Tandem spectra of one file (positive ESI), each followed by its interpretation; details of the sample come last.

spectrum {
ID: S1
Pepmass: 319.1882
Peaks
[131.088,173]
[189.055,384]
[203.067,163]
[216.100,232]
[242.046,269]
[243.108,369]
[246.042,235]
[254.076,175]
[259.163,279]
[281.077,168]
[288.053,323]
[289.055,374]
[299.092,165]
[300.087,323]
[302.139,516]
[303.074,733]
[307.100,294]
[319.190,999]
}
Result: Unknown. It comes off at 3.9 min.

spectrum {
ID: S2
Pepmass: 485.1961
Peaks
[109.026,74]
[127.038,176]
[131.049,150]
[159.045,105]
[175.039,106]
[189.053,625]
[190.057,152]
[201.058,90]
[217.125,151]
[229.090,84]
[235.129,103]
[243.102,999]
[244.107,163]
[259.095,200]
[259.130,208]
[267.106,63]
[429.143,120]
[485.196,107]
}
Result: The ion at 243.102 would be the monomer if this is a proton-bound dimer. It comes off at 3.9 min.

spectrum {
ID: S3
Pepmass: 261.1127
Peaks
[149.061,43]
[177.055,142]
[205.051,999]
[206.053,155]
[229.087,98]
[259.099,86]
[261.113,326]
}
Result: Composition C15H17O4+; not identified further. A better scan would help confirm this. It comes off at 5.3 min.

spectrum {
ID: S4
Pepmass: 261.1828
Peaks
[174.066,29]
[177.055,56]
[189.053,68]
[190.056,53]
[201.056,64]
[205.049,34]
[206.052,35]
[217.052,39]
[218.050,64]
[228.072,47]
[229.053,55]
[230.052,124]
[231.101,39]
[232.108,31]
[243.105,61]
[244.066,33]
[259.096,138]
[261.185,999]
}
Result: No annotation. It comes off at 4.9 min.

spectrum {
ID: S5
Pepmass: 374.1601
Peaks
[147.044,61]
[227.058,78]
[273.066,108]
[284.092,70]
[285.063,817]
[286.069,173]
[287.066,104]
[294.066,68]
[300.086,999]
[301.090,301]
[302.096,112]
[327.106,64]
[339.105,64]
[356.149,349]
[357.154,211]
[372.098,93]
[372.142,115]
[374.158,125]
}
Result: Neutral losses: H2O to 356.149. Formula candidates: C20H24NO6+ 0.94. If right, neutral C20H23NO6, [M+H]+. Under C20H24NO6+: peaks explained: 356.149 C20H22NO5+, 300.086 C16H14NO5+, 284.092 C16H14NO4+, 147.044 C9H7O2+. It comes off at 4.3 min.

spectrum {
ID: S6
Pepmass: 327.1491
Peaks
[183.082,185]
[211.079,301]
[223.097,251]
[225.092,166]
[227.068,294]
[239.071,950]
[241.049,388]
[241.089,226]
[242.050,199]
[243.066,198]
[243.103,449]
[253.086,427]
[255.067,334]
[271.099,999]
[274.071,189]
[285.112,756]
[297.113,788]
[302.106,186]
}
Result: Not annotated. It comes off at 3.9 min.

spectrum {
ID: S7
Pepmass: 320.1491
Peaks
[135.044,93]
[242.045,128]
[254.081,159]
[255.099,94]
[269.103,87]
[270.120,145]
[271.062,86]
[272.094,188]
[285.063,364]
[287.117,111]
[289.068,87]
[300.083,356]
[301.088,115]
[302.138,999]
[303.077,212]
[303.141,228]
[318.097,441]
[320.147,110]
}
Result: Tentative composition C17H22NO5+. Some main peaks are unassigned, so the spectrum may be mixed. It comes off at 4.1 min.

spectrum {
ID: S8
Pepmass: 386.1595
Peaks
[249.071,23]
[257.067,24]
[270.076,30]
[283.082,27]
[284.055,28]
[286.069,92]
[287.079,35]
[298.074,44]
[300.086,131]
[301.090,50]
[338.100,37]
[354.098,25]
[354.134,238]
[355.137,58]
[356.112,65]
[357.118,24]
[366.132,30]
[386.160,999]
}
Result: Ion C21H24NO6+, likely [M+H]+ of C21H23NO6; structure open. A better scan would help confirm this. It comes off at 5.2 min.
Peak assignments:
m/z 386.160 C21H24NO6+ (precursor)
m/z 356.112 C19H18NO6+ (loss of C2H6)
m/z 354.134 C20H20NO5+ (loss of CH4O)
m/z 300.086 C16H14NO5+ (loss of C5H10O)
m/z 287.079 C15H13NO5+•
m/z 284.055 C15H10NO5+ (loss of C6H14O)
m/z 270.076 C15H12NO4+ (loss of C6H12O2)

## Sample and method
Organism: Citrus sinensis
Instrument: maXis 4G
Preparation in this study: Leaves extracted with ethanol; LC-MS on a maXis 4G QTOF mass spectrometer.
Material: leaf
Extract: ethanol
Method: maXis 4G LC-MS
Project: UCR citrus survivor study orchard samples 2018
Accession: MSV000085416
